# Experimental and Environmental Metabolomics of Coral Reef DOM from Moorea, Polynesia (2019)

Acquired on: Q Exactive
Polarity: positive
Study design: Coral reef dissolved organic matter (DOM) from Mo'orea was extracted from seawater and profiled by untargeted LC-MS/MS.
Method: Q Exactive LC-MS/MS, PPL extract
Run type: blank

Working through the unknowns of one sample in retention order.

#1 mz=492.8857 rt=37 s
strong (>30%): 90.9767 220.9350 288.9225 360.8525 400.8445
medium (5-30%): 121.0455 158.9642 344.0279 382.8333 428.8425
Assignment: Likely inorganic or metal-containing ion.

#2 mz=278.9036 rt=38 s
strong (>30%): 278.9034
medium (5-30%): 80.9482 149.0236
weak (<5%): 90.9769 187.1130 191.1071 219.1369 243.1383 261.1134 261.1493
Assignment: No confident match or formula.

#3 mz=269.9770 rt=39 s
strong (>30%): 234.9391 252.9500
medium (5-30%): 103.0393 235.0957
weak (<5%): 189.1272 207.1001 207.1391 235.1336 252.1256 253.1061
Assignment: Tentative composition C10H9BrNO3+. This scan alone may not settle the call.
Assigned peaks: 103.0393 C4H7O3+; 252.9500 C10H6BrO3+ (loss of NH3)

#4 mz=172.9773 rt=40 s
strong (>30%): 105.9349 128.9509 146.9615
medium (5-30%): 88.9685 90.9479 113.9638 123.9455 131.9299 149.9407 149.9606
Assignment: Likely inorganic or metal-containing ion.

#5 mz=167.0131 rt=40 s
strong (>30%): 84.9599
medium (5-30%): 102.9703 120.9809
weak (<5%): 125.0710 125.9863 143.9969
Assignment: Likely inorganic or metal-containing ion.

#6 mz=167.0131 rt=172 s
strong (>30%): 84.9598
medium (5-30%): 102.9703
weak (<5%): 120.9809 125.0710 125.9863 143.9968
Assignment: Likely inorganic or metal-containing ion.

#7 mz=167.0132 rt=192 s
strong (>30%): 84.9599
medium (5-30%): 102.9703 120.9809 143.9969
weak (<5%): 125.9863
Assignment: Likely inorganic or metal-containing ion.

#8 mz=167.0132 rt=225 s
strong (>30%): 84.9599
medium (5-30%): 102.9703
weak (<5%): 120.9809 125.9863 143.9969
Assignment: Likely inorganic or metal-containing ion.
